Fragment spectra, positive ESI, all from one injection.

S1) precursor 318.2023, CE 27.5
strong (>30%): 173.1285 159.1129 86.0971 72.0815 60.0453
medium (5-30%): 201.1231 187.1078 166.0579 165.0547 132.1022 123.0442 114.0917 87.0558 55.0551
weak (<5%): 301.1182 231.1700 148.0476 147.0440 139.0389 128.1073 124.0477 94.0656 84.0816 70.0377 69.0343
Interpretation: [M+H]+ of C14H27N3O5; a weak lead is Ser-Val-Leu, CC(C)CC(NC(=O)C(NC(=O)C(N)CO)C(C)C)C(=O)O or something close to it. Class: Carboxylic acids and derivatives. Estimated probability 0.51.
Peak assignments: m/z 55.0551 C4H7+; m/z 60.0453 C2H6NO+; m/z 69.0343 C4H5O+; m/z 72.0815 C4H10N+; m/z 86.0971 C5H12N+; m/z 87.0558 C3H7N2O+; m/z 114.0917 C6H12NO+; m/z 123.0442 C7H7O2+; m/z 132.1022 C6H14NO2+; m/z 159.1129 C7H15N2O2+; m/z 165.0547 C9H9O3+; m/z 173.1285 C8H17N2O2+; m/z 187.1078 C8H15N2O3+; m/z 201.1231 C9H17N2O3+
Possible structures for C14H27N3O5 [M+H]+ (probability): Ser-Val-Ile, CCC(C)C(NC(=O)C(NC(=O)C(N)CO)C(C)C)C(=O)O 20%; Ser-Val-Leu, CC(C)CC(NC(=O)C(NC(=O)C(N)CO)C(C)C)C(=O)O 15%; Ser-Leu-Val, CC(C)CC(NC(=O)C(N)CO)C(=O)NC(C(=O)O)C(C)C 7%; none of these 58%

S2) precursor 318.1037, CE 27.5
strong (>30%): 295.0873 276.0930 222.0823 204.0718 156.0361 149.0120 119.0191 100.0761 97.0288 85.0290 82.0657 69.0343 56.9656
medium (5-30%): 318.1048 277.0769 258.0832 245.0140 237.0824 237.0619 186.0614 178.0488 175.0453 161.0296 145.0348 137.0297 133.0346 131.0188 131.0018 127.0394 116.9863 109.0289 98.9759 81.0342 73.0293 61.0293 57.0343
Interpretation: Mass differences fit C2H2O to 276.0930, C2H4O2 to 258.0832, C5H8O4 to 186.0614. Fragments with one fitting formula: 109.0289 C6H5O2+, 100.0761 C5H10NO+, 97.0288 C5H5O2+. Formula: undetermined. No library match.

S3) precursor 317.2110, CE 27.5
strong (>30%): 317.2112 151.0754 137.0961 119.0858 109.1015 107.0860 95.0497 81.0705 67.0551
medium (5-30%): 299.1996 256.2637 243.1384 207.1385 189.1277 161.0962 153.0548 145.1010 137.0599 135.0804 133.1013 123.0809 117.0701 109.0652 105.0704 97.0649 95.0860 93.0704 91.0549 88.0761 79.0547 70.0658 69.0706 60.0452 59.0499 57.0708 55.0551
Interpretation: Fragments with one fitting formula: 153.0548 C8H9O3+, 151.0754 C9H11O2+, 145.1010 C11H13+, 137.0961 C9H13O+, 137.0599 C8H9O2+, 135.0804 C9H11O+, 133.1013 C10H13+, 123.0809 C8H11O+, 119.0858 C9H11+, 117.0701 C9H9+, 109.1015 C8H13+, 109.0652 C7H9O+, 107.0860 C8H11+, 105.0704 C8H9+, 97.0649 C6H9O+, 95.0860 C7H11+, 95.0497 C6H7O+, 93.0704 C7H9+, 88.0761 C4H10NO+, 79.0547 C6H7+. Formula: undetermined. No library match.

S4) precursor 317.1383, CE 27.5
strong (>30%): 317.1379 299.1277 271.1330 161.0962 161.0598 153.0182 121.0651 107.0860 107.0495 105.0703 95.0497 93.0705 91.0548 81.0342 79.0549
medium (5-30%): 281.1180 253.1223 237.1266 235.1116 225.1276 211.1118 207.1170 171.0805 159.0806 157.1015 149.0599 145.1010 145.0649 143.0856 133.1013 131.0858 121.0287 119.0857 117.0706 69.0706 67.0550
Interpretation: Likely formula C18H20O5 ([M+H]+, ion C18H21O5+). Estimated probability 0.85.
Peak assignments: m/z 67.0550 C5H7+; m/z 69.0706 C5H9+; m/z 79.0549 C6H7+; m/z 81.0342 C5H5O+; m/z 91.0548 C7H7+; m/z 93.0705 C7H9+; m/z 95.0497 C6H7O+; m/z 105.0703 C8H9+; m/z 107.0495 C7H7O+; m/z 107.0860 C8H11+; m/z 117.0706 C9H9+; m/z 119.0857 C9H11+; m/z 121.0287 C7H5O2+; m/z 121.0651 C8H9O+; m/z 131.0858 C10H11+; m/z 133.1013 C10H13+; m/z 143.0856 C11H11+; m/z 145.0649 C10H9O+; m/z 145.1010 C11H13+; m/z 149.0599 C9H9O2+; m/z 153.0182 C7H5O4+; m/z 157.1015 C12H13+; m/z 159.0806 C11H11O+; m/z 161.0598 C10H9O2+; m/z 161.0962 C11H13O+; m/z 171.0805 C12H11O+; m/z 207.1170 C16H15+; m/z 211.1118 C15H15O+; m/z 225.1276 C16H17O+ loss of C2H4O4; m/z 235.1116 C17H15O+ loss of CH6O4; m/z 237.1266 C17H17O+ loss of CH4O4; m/z 253.1223 C17H17O2+ loss of CH2O2 + H2O; m/z 271.1330 C17H19O3+ loss of CH2O2; m/z 281.1180 C18H17O3+ loss of 2 H2O; m/z 299.1277 C18H19O4+ loss of H2O; m/z 317.1379 precursor
Possible structures for C18H20O5 [M+H]+ (probability): 5beta-Hydroxy-cis-dehydrocrotonin, CC1CCC2(O)C=CC(=O)CC2C12CC(c1ccoc1)OC2=O 8%; CC12CC(c3ccoc3)OC(=O)C1CCC1C(=O)C=CC(O)C12 (in silico) 4%; none of these 88%

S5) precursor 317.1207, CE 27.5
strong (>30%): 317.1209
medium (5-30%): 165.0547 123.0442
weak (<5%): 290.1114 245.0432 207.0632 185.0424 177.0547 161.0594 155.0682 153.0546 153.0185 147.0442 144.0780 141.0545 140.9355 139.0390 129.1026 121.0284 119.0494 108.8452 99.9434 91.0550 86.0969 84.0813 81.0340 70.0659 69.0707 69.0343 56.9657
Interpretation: Fragments with one fitting formula: 153.0546 C8H9O3+, 141.0545 C7H9O3+, 139.0390 C7H7O3+, 129.1026 C6H13N2O+, 123.0442 C7H7O2+, 86.0969 C5H12N+, 84.0813 C5H10N+, 81.0340 C5H5O+. Tentative formulas, best first: C18H21O3S+ (66% of fragment height); C12H22NaO8+ (74% of fragment height). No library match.

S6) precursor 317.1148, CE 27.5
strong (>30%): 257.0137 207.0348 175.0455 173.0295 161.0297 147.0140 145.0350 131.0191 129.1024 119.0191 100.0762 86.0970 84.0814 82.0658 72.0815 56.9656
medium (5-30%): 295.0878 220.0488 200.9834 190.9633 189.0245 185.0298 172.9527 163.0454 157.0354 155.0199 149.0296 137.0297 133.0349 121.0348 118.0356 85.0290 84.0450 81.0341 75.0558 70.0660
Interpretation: Fragments with one fitting formula: 129.1024 C6H13N2O+, 100.0762 C5H10NO+, 75.0558 C2H7N2O+. Formula: undetermined. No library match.

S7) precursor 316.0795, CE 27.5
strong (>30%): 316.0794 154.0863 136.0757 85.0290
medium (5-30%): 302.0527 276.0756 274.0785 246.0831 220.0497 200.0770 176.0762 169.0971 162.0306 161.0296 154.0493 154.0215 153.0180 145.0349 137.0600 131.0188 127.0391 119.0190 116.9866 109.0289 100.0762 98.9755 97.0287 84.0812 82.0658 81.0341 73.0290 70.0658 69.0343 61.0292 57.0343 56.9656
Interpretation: Fragments with one fitting formula: 169.0971 C8H13N2O2+, 154.0863 C8H12NO2+, 153.0180 C7H5O4+, 137.0600 C8H9O2+, 136.0757 C8H10NO+, 127.0391 C6H7O3+, 109.0289 C6H5O2+, 100.0762 C5H10NO+, 97.0287 C5H5O2+, 84.0812 C5H10N+. Often a marker: 136.0757 (tyrosine immonium); isomers are possible. Formula: undetermined. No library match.

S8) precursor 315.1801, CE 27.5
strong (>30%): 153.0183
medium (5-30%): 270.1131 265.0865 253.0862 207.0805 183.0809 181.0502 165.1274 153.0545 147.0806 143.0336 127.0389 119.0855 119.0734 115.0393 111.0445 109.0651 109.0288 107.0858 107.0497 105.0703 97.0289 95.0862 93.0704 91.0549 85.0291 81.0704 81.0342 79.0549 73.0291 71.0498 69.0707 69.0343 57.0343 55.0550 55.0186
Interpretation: Likely formula C16H26O6 ([M+H]+, ion C16H27O6+). Estimated probability 0.76.
Peak assignments: m/z 55.0186 C3H3O+; m/z 55.0550 C4H7+; m/z 57.0343 C3H5O+; m/z 69.0343 C4H5O+; m/z 69.0707 C5H9+; m/z 71.0498 C4H7O+; m/z 73.0291 C3H5O2+; m/z 79.0549 C6H7+; m/z 81.0342 C5H5O+; m/z 81.0704 C6H9+; m/z 85.0291 C4H5O2+; m/z 91.0549 C7H7+; m/z 93.0704 C7H9+; m/z 95.0862 C7H11+; m/z 97.0289 C5H5O2+; m/z 105.0703 C8H9+; m/z 107.0497 C7H7O+; m/z 107.0858 C8H11+; m/z 109.0288 C6H5O2+; m/z 109.0651 C7H9O+; m/z 111.0445 C6H7O2+; m/z 115.0393 C5H7O3+; m/z 119.0855 C9H11+; m/z 127.0389 C6H7O3+; m/z 143.0336 C6H7O4+; m/z 147.0806 C10H11O+; m/z 153.0183 C7H5O4+; m/z 153.0545 C8H9O3+; m/z 165.1274 C11H17O+; m/z 183.0809 C13H11O+
Possible structures for C16H26O6 [M+H]+ (probability): Carveol glucoside, C=C(C)C1CC=C(C)C(OC2OC(CO)C(O)C(O)C2O)C1 8%; Perilloside A, C=C(C)C1CC=C(COC2OC(CO)C(O)C(O)C2O)CC1 6%; none of these 86%

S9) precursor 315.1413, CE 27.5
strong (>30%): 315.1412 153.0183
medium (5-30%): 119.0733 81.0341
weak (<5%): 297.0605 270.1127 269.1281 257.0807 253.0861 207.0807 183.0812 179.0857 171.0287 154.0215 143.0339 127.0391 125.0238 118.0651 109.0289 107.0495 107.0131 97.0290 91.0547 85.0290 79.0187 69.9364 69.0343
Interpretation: Fragments with one fitting formula: 109.0289 C6H5O2+, 107.0495 C7H7O+. Tentative formulas, best first: C13H24NaO7+ (49% of fragment height). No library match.

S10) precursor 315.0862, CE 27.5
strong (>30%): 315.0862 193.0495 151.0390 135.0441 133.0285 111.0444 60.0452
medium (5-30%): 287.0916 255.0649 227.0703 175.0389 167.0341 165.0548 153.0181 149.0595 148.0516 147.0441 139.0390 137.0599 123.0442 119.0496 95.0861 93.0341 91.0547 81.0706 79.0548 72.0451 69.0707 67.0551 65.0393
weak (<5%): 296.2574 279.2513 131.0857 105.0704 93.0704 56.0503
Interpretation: Likely formula C17H14O6 ([M+H]+, ion C17H15O6+). Estimated probability 0.96.
Peak assignments: m/z 65.0393 C5H5+; m/z 67.0551 C5H7+; m/z 69.0707 C5H9+; m/z 79.0548 C6H7+; m/z 81.0706 C6H9+; m/z 91.0547 C7H7+; m/z 93.0341 C6H5O+; m/z 93.0704 C7H9+; m/z 105.0704 C8H9+; m/z 111.0444 C6H7O2+; m/z 119.0496 C8H7O+; m/z 123.0442 C7H7O2+; m/z 131.0857 C10H11+; m/z 133.0285 C8H5O2+; m/z 135.0441 C8H7O2+; m/z 137.0599 C8H9O2+; m/z 139.0390 C7H7O3+; m/z 147.0441 C9H7O2+; m/z 148.0516 C9H8O2+•; m/z 149.0595 C9H9O2+; m/z 151.0390 C8H7O3+; m/z 153.0181 C7H5O4+; m/z 165.0548 C9H9O3+; m/z 167.0341 C8H7O4+; m/z 175.0389 C10H7O3+; m/z 193.0495 C10H9O4+; m/z 227.0703 C14H11O3+ loss of C3H4O3; m/z 255.0649 C15H11O4+ loss of C2H4O2; m/z 287.0916 C16H15O5+ loss of CO; m/z 315.0862 precursor

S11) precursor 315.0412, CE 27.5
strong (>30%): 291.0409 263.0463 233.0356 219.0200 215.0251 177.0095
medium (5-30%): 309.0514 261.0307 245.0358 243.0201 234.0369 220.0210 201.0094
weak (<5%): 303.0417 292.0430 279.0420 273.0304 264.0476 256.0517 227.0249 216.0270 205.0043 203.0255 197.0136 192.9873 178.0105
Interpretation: Tentative formulas, best first: C13H12N2NaO4S+ (86% of fragment height). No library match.

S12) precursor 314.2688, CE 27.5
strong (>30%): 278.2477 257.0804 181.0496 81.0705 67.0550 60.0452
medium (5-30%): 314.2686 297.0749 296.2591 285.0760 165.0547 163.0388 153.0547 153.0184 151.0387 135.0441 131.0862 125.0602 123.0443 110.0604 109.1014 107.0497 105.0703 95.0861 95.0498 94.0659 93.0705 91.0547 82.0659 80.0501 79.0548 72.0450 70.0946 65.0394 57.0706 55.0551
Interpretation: Mass differences fit H2O to 296.2591, 2 H2O to 278.2477. Fragments with one fitting formula: 110.0604 C6H8NO+, 109.1014 C8H13+, 107.0497 C7H7O+, 105.0703 C8H9+, 91.0547 C7H7+. Formula: undetermined. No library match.

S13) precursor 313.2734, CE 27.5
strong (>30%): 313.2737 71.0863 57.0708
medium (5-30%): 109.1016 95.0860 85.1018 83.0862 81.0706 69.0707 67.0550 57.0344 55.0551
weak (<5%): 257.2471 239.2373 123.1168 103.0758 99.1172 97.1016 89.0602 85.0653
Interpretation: Likely the lipid MG 16:0 (C19H38O4, [M+H-H2O]+). Estimated probability 0.84.
Peak assignments: m/z 55.0551 C4H7+; m/z 57.0344 C3H5O+; m/z 57.0708 C4H9+; m/z 67.0550 C5H7+; m/z 69.0707 C5H9+; m/z 71.0863 C5H11+; m/z 81.0706 C6H9+; m/z 83.0862 C6H11+; m/z 85.1018 C6H13+; m/z 95.0860 C7H11+; m/z 97.1016 C7H13+; m/z 109.1016 C8H13+; m/z 123.1168 C9H15+; m/z 239.2373 C16H31O+ loss of C3H6O2; m/z 257.2471 C16H33O2+ loss of C3H4O; m/z 313.2737 precursor

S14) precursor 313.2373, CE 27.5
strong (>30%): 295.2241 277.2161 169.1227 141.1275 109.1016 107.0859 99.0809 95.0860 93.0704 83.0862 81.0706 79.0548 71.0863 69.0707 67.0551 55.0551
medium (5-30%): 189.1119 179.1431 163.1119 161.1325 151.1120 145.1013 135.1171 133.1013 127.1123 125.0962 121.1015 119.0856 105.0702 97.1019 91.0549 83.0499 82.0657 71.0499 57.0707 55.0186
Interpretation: Composition C18H33O4+; not identified further. Estimated probability 1.00.
Peak assignments: m/z 55.0186 C3H3O+; m/z 55.0551 C4H7+; m/z 57.0707 C4H9+; m/z 67.0551 C5H7+; m/z 69.0707 C5H9+; m/z 71.0499 C4H7O+; m/z 71.0863 C5H11+; m/z 79.0548 C6H7+; m/z 81.0706 C6H9+; m/z 83.0499 C5H7O+; m/z 83.0862 C6H11+; m/z 91.0549 C7H7+; m/z 93.0704 C7H9+; m/z 95.0860 C7H11+; m/z 97.1019 C7H13+; m/z 99.0809 C6H11O+; m/z 105.0702 C8H9+; m/z 107.0859 C8H11+; m/z 109.1016 C8H13+; m/z 119.0856 C9H11+; m/z 121.1015 C9H13+; m/z 125.0962 C8H13O+; m/z 127.1123 C8H15O+; m/z 133.1013 C10H13+; m/z 135.1171 C10H15+; m/z 141.1275 C9H17O+; m/z 145.1013 C11H13+; m/z 151.1120 C10H15O+; m/z 161.1325 C12H17+; m/z 163.1119 C11H15O+; m/z 169.1227 C10H17O2+; m/z 179.1431 C12H19O+; m/z 189.1119 C9H17O4+; m/z 277.2161 C18H29O2+ loss of 2 H2O

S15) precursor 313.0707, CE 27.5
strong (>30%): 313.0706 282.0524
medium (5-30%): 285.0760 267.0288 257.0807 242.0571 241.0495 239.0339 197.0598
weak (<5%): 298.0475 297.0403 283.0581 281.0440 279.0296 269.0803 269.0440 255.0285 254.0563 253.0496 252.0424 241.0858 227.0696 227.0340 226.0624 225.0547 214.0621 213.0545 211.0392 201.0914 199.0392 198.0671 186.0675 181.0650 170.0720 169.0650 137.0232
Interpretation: [M+H]+ of C17H12O6; a weak lead is 3-Hydroxy-8,9-dimethoxycoumestan, COc1cc2oc3c4ccc(O)cc4oc(=O)c3c2cc1OC or something close to it. Estimated probability 0.50.
Peak assignments: m/z 137.0232 C7H5O3+; m/z 169.0650 C12H9O+; m/z 181.0650 C13H9O+; m/z 197.0598 C13H9O2+; m/z 213.0545 C13H9O3+; m/z 225.0547 C14H9O3+ loss of C3H4O3; m/z 227.0340 C13H7O4+ loss of C4H6O2; m/z 227.0696 C14H11O3+ loss of C3H2O3; m/z 241.0495 C14H9O4+ loss of C3H4O2; m/z 241.0858 C15H13O3+ loss of C2O3; m/z 242.0571 C14H10O4+•; m/z 253.0496 C15H9O4+ loss of C2H4O2; m/z 257.0807 C15H13O4+ loss of C2O2; m/z 269.0440 C15H9O5+ loss of C2H4O; m/z 269.0803 C16H13O4+ loss of CO2; m/z 281.0440 C16H9O5+ loss of CH4O; m/z 282.0524 C16H10O5+•; m/z 285.0760 C16H13O5+ loss of CO; m/z 297.0403 C16H9O6+ loss of CH4; m/z 313.0706 precursor
Possible structures for C17H12O6 [M+H]+ (probability): 3-Hydroxy-8,9-dimethoxycoumestan, COc1cc2oc3c4ccc(O)cc4oc(=O)c3c2cc1OC 36%; none of these 64%

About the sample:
Source given for the study: Indigofera bungeana
Acquired on: Q Exactive
Project: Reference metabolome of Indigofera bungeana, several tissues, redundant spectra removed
